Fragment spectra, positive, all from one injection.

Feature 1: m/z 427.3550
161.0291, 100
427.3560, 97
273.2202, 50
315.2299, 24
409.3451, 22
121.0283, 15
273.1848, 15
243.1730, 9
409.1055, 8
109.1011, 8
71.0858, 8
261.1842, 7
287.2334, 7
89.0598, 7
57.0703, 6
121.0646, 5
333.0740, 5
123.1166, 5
Best ion formula, uncertain: C29H47O2+. A better scan would help confirm this. Observed at 21.7 min.

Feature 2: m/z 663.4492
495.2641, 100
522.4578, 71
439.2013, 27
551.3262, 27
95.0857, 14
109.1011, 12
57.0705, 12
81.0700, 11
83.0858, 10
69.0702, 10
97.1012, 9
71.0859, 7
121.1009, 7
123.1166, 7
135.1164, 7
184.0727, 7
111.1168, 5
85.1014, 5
Likely Tris(2,4-di-tert-butylphenyl)phosphate, CC(C)(C)c1ccc(OP(=O)(Oc2ccc(C(C)(C)C)cc2C(C)(C)C)Oc2ccc(C(C)(C)C)cc2C(C)(C)C)c(C(C)(C)C)c1 or a close isomer (C42H63O4P, [M+H]+). Confidence 0.72. Observed at 21.9 min.
Chance of each structure for C42H63O4P [M+H]+: Tris(2,4-di-tert-butylphenyl)phosphate, CC(C)(C)c1ccc(OP(=O)(Oc2ccc(C(C)(C)C)cc2C(C)(C)C)Oc2ccc(C(C)(C)C)cc2C(C)(C)C)c(C(C)(C)C)c1 (0.47); tris(3,5-ditert-butylphenyl) phosphate, CC(C)(C)c1cc(OP(=O)(Oc2cc(C(C)(C)C)cc(C(C)(C)C)c2)Oc2cc(C(C)(C)C)cc(C(C)(C)C)c2)cc(C(C)(C)C)c1 (0.03); something else (0.50)
Peak assignments: 551.3262: C34H48O4P+; 495.2641: C30H40O4P+; 439.2013: C26H32O4P+; 135.1164: C10H15+; 123.1166: C9H15+; 121.1009: C9H13+; 111.1168: C8H15+; 109.1011: C8H13+; 97.1012: C7H13+; 95.0857: C7H11+; 85.1014: C6H13+; 83.0858: C6H11+; 81.0700: C6H9+; 71.0859: C5H11+; 69.0702: C5H9+; 57.0705: C4H9+

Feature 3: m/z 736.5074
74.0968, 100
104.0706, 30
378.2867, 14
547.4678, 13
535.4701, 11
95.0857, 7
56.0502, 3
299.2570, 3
Low-mass fragments fit 104.0706 C4H10NO2+, 95.0857 C7H11+, 74.0968 C4H12N+. Candidate ion formulas, none certain: C40H70N3O9+ (91% of fragment height). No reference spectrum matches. Observed at 21.6 min.

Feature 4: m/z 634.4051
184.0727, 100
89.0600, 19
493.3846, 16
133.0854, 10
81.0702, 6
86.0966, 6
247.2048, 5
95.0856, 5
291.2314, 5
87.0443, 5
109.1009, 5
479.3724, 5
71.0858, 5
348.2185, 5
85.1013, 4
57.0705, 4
Best ion formula, uncertain: C32H61NO9P+. Class: Glycerophospholipids. Confidence 0.81. Observed at 21.5 min.
Peak assignments: 479.3724: C29H51O5+; 291.2314: C19H31O2+; 247.2048: C17H27O+; 184.0727: C5H15NO4P+; 109.1009: C8H13+; 95.0856: C7H11+; 87.0443: C4H7O2+; 86.0966: C5H12N+; 81.0702: C6H9+; 71.0858: C5H11+

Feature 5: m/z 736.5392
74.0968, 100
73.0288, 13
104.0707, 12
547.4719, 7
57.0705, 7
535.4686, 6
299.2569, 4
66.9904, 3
Low-mass fragments fit 104.0707 C4H10NO2+, 74.0968 C4H12N+, 73.0288 C3H5O2+. Formula: undetermined. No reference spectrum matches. Observed at 21.4 min.

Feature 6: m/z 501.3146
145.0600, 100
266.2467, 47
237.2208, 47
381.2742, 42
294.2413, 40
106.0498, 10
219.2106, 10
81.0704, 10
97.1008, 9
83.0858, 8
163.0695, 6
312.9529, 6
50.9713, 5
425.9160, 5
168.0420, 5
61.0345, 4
Ion C25H45N2O8+, likely [M+H]+ of C25H44N2O8; structure open. Confidence 0.77. Observed at 21.9 min.
Peak assignments: 381.2742: C21H37N2O4+; 294.2413: C18H32NO2+; 266.2467: C17H32NO+; 237.2208: C16H29O+; 219.2106: C16H27+; 145.0600: C5H9N2O3+; 106.0498: C3H8NO3+; 97.1008: C7H13+; 83.0858: C6H11+; 81.0704: C6H9+

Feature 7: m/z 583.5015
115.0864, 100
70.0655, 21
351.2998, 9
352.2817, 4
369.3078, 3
[M+H]+ of C34H66N2O5; a weak lead is CCCCCCCCCCCCCCC(=O)OC(CCCCCC)CCCCCCC(=O)NC(CCCN)C(=O)O or something close to it. Class: Carboxylic acids and derivatives. Confidence 0.52. Observed at 21.5 min.
Chance of each structure for C34H66N2O5 [M+H]+: CCCCCCCCCCCCCCC(=O)OC(CCCCCC)CCCCCCC(=O)NC(CCCN)C(=O)O (0.15); CCCCCCCCCCCC(CC(=O)NC(CCCN)C(=O)O)OC(=O)CCCCCCCCCCCC(C)C (in silico) (0.05); something else (0.80)
Peak assignments: 351.2998: C21H39N2O2+; 115.0864: C5H11N2O+; 70.0655: C4H8N+

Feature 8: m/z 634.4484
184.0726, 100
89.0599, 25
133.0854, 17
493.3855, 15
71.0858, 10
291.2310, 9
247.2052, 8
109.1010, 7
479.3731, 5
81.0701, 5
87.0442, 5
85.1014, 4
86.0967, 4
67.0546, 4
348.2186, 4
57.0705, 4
Low-mass fragments fit 133.0854 C6H13O3+, 109.1010 C8H13+, 89.0599 C4H9O2+, 71.0858 C5H11+. Possible markers: 133.0854 (polyethylene glycol unit), 89.0599 (polyethylene glycol unit). Formula: undetermined. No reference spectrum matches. Observed at 21.5 min.

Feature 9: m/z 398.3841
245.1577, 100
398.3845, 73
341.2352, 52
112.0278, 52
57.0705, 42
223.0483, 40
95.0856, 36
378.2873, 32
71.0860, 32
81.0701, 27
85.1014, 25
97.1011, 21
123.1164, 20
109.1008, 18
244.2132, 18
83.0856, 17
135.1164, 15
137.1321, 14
Ion formula C29H49+; adduct and structure open. What was isolated is the M+1 isotope of that ion. Observed at 21.7 min.

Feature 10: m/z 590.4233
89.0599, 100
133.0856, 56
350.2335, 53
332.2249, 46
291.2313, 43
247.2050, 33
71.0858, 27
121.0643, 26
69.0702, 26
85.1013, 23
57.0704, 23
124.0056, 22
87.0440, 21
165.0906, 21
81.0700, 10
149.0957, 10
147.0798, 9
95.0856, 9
Tentatively CCCCCCCCCc1ccc(OCCOCCOCCOCCOCCOCCOCCOCCO)cc1 (C31H56O9, [M+NH4]+). Class: Phenol ethers. Confidence 0.65. Observed at 21.5 min.
Chance of each structure for C31H56O9 [M+NH4]+: CCCCCCCCCc1ccc(OCCOCCOCCOCCOCCOCCOCCOCCO)cc1 (0.65); CCCCCCCCCc1ccccc1OCCOCCOCCOCCOCCOCCOCCOCCO (0.04); something else (0.31)
Peak assignments: 291.2313: C19H31O2+; 247.2050: C17H27O+; 165.0906: C10H13O2+; 149.0957: C10H13O+; 147.0798: C10H11O+; 121.0643: C8H9O+; 95.0856: C7H11+; 87.0440: C4H7O2+; 85.1013: C6H13+; 81.0700: C6H9+; 71.0858: C5H11+; 69.0702: C5H9+; 57.0704: C4H9+

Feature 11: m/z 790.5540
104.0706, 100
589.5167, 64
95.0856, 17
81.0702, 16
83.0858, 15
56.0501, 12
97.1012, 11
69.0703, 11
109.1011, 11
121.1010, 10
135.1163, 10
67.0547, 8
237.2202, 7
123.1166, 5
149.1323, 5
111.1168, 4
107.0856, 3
Probably PS 36:1, C42H80NO10P, as [M+H]+. Confidence 0.85. Observed at 21.9 min.
Peak assignments: 589.5167: C38H69O4+; 237.2202: C16H29O+; 149.1323: C11H17+; 135.1163: C10H15+; 123.1166: C9H15+; 121.1010: C9H13+; 111.1168: C8H15+; 109.1011: C8H13+; 104.0706: C4H10NO2+; 97.1012: C7H13+; 95.0856: C7H11+; 83.0858: C6H11+; 81.0702: C6H9+; 69.0703: C5H9+; 67.0547: C5H7+; 56.0501: C3H6N+

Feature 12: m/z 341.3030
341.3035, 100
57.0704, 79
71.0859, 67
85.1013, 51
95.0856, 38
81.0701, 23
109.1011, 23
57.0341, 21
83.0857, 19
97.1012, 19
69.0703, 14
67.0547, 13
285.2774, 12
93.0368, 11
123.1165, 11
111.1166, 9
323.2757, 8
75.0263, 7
Probably MG 18:0, C21H42O4, as [M+H-H2O]+. Confidence 0.81. Observed at 21.6 min.
Peak assignments: 341.3035: C21H41O3+ precursor; 285.2774: C18H37O2+ loss of C3H4O; 123.1165: C9H15+; 111.1166: C8H15+; 109.1011: C8H13+; 97.1012: C7H13+; 95.0856: C7H11+; 85.1013: C6H13+; 83.0857: C6H11+; 81.0701: C6H9+; 71.0859: C5H11+; 69.0703: C5H9+; 67.0547: C5H7+; 57.0704: C4H9+; 57.0341: C3H5O+

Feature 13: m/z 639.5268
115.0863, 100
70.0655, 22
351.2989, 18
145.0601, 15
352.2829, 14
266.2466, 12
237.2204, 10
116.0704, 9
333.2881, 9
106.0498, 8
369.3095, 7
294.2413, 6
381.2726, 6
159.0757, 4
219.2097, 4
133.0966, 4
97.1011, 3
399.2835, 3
Ion C37H71N2O6+, likely [M+H]+ of C37H70N2O6; structure open. Class: Carboxylic acids and derivatives. Confidence 0.81. Observed at 21.4 min.
Peak assignments: 381.2726: C21H37N2O4+; 369.3095: C21H41N2O3+; 352.2829: C21H38NO3+; 351.2989: C21H39N2O2+; 333.2881: C21H37N2O+; 294.2413: C18H32NO2+; 266.2466: C17H32NO+; 237.2204: C16H29O+; 159.0757: C6H11N2O3+; 145.0601: C5H9N2O3+; 116.0704: C5H10NO2+; 115.0863: C5H11N2O+; 106.0498: C3H8NO3+; 70.0655: C4H8N+

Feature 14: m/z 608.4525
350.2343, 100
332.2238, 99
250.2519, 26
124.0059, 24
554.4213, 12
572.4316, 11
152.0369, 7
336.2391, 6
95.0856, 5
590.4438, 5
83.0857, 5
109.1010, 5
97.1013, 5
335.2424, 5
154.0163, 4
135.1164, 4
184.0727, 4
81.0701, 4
[M+H]+ of C32H65NO7S; a weak lead is RIF-1, CC(C)CCCCCCCCCCC(O)C(=O)NC(CS(=O)(=O)O)C(O)CC(O)CCCCCCCCCC(C)C or something close to it. Confidence 0.50. Observed at 21.7 min.
Chance of each structure for C32H65NO7S [M+H]+: RIF-1, CC(C)CCCCCCCCCCC(O)C(=O)NC(CS(=O)(=O)O)C(O)CC(O)CCCCCCCCCC(C)C (0.23); something else (0.77)
Peak assignments: 590.4438: C32H64NO6S+ loss of H2O; 572.4316: C32H62NO5S+ loss of 2 H2O; 554.4213: C32H60NO4S+ loss of 3 H2O; 350.2343: C17H36NO4S+; 335.2424: C17H35O6+; 332.2238: C17H34NO3S+; 250.2519: C17H32N+; 154.0163: C3H8NO4S+; 152.0369: C4H10NO3S+; 135.1164: C10H15+; 124.0059: C2H6NO3S+; 109.1010: C8H13+; 97.1013: C7H13+; 95.0856: C7H11+; 83.0857: C6H11+

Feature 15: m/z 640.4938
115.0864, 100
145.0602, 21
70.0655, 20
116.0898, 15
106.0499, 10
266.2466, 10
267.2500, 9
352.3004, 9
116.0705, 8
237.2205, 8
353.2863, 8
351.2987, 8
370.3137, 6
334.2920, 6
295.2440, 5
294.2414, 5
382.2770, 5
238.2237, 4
[M+H]+ of C36H66N2O7; a weak lead is CCCCCCCCCC=CCCCCCCCCCC(=O)OC(CCC)CCCCCC(=O)NCC(=O)NC(CO)C(=O)O or something close to it. Class: Carboxylic acids and derivatives. What was isolated is the M+1 isotope of that ion. Confidence 0.52. Observed at 21.7 min.

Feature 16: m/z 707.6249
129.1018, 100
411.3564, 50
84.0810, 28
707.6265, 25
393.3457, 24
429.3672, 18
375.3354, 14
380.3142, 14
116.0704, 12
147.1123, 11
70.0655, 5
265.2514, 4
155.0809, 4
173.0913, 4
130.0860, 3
Best ion formula, uncertain: C43H83N2O5+. Confidence 0.78. Observed at 21.5 min.
Peak assignments: 707.6265: C43H83N2O5+ precursor; 429.3672: C24H49N2O4+; 411.3564: C24H47N2O3+; 393.3457: C24H45N2O2+; 380.3142: C23H42NO3+; 375.3354: C24H43N2O+; 265.2514: C18H33O+; 147.1123: C6H15N2O2+; 129.1018: C6H13N2O+; 116.0704: C5H10NO2+; 84.0810: C5H10N+; 70.0655: C4H8N+

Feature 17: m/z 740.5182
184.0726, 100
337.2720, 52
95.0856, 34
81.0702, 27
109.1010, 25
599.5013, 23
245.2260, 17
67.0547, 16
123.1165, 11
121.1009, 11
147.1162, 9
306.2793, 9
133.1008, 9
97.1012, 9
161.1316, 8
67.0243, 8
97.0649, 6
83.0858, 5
Ion formula C41H75NO8P+; adduct and structure open. Class: Glycerophospholipids. A better scan would help confirm this. Confidence 0.93. Observed at 21.4 min.
Peak assignments: 599.5013: C39H67O4+; 337.2720: C21H37O3+; 306.2793: C20H36NO+; 245.2260: C18H29+; 184.0726: C5H15NO4P+; 161.1316: C12H17+; 147.1162: C11H15+; 133.1008: C10H13+; 123.1165: C9H15+; 121.1009: C9H13+; 109.1010: C8H13+; 97.1012: C7H13+; 97.0649: C6H9O+; 95.0856: C7H11+; 83.0858: C6H11+; 81.0702: C6H9+; 67.0547: C5H7+

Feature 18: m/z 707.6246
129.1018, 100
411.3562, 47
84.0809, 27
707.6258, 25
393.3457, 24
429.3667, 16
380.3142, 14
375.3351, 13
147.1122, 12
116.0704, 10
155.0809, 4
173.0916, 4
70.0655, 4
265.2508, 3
Best ion formula, uncertain: C43H83N2O5+. Confidence 0.78. Observed at 21.9 min.
Peak assignments: 707.6258: C43H83N2O5+ precursor; 429.3667: C24H49N2O4+; 411.3562: C24H47N2O3+; 393.3457: C24H45N2O2+; 380.3142: C23H42NO3+; 375.3351: C24H43N2O+; 173.0916: C7H13N2O3+; 155.0809: C7H11N2O2+; 147.1122: C6H15N2O2+; 129.1018: C6H13N2O+; 116.0704: C5H10NO2+; 84.0809: C5H10N+; 70.0655: C4H8N+

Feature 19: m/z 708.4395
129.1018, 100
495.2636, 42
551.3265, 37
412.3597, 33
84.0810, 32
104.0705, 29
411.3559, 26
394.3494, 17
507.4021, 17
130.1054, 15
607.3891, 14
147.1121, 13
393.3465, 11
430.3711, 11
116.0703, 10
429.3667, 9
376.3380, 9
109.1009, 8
Low-mass fragments fit 147.1121 C6H15N2O2+, 129.1018 C6H13N2O+, 116.0703 C5H10NO2+, 109.1009 C8H13+, 104.0705 C4H10NO2+, 84.0810 C5H10N+. Possible markers: 84.0810 (lysine or pipecolate immonium). Formula: undetermined. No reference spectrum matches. Observed at 21.6 min.

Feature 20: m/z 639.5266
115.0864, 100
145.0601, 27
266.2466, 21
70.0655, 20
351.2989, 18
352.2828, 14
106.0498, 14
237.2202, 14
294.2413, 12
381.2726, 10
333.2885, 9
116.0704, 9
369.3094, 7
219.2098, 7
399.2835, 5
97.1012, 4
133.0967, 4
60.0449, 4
Ion C37H71N2O6+, likely [M+H]+ of C37H70N2O6; structure open. Class: Carboxylic acids and derivatives. Confidence 0.81. Observed at 21.8 min.
Peak assignments: 399.2835: C21H39N2O5+; 381.2726: C21H37N2O4+; 369.3094: C21H41N2O3+; 352.2828: C21H38NO3+; 351.2989: C21H39N2O2+; 333.2885: C21H37N2O+; 294.2413: C18H32NO2+; 266.2466: C17H32NO+; 237.2202: C16H29O+; 219.2098: C16H27+; 145.0601: C5H9N2O3+; 133.0967: C5H13N2O2+; 116.0704: C5H10NO2+; 115.0864: C5H11N2O+; 106.0498: C3H8NO3+; 97.1012: C7H13+; 70.0655: C4H8N+

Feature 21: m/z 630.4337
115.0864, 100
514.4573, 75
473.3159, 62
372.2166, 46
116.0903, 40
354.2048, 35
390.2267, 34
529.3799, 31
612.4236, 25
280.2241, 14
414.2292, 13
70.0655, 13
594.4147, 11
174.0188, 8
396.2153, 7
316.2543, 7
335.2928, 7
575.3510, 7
Ion C32H65NNaO7S+, likely [M+Na]+ of C32H65NO7S; structure open. This ion alone may not settle the call. Confidence 0.87. Observed at 21.9 min.
Peak assignments: 612.4236: C32H63NNaO6S+ loss of H2O; 414.2292: C19H37NNaO5S+; 390.2267: C17H37NNaO5S+; 372.2166: C17H35NNaO4S+; 280.2241: C15H31NNaO2+; 70.0655: C4H8N+

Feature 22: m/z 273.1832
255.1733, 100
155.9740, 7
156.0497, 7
Tentatively Galaxolidone, CC1COC(=O)c2cc3c(cc21)C(C)(C)C(C)C3(C)C (C18H24O2, [M+H]+). Confidence 0.60. Observed at 21.4 min.
Chance of each structure for C18H24O2 [M+H]+: Galaxolidone, CC1COC(=O)c2cc3c(cc21)C(C)(C)C(C)C3(C)C (0.60); something else (0.40)
Peak assignments: 255.1733: C18H23O+ loss of H2O

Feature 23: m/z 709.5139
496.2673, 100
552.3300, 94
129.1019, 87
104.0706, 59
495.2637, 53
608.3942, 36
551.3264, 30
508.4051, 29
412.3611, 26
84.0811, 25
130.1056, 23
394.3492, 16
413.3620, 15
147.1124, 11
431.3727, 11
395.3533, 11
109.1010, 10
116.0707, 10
Low-mass fragments fit 147.1124 C6H15N2O2+, 129.1019 C6H13N2O+, 116.0707 C5H10NO2+, 109.1010 C8H13+, 104.0706 C4H10NO2+, 84.0811 C5H10N+. Possible markers: 84.0811 (lysine or pipecolate immonium). Formula: undetermined. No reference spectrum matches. Observed at 21.9 min.

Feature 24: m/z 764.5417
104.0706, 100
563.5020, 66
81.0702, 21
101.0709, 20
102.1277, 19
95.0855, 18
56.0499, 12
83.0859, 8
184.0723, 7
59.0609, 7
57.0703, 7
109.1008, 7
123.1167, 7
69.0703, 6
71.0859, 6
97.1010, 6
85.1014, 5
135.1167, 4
Best ion formula, uncertain: C40H79NO10P+. A better scan would help confirm this. Confidence 0.90. Observed at 21.8 min.
Peak assignments: 563.5020: C36H67O4+; 184.0723: C5H15NO4P+; 135.1167: C10H15+; 123.1167: C9H15+; 109.1008: C8H13+; 97.1010: C7H13+; 95.0855: C7H11+; 85.1014: C6H13+; 83.0859: C6H11+; 81.0702: C6H9+; 71.0859: C5H11+; 69.0703: C5H9+; 57.0703: C4H9+

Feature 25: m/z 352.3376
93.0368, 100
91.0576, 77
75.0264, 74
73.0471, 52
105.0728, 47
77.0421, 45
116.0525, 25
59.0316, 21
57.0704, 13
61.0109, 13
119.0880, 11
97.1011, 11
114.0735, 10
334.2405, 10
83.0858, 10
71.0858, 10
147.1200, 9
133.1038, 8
Low-mass fragments fit 97.1011 C7H13+, 83.0858 C6H11+, 71.0858 C5H11+, 57.0704 C4H9+. Formula: undetermined. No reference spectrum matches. Observed at 21.7 min.

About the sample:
Species: Erythrobacter vulgaris
Mass spectrometer: Q Exactive Plus
Preparation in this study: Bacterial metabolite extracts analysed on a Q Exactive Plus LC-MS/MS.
Setting: Wadden Sea isolate
Material: bacterial metabolite extract
Dataset: microbeMASST submission MPI Bremen
MassIVE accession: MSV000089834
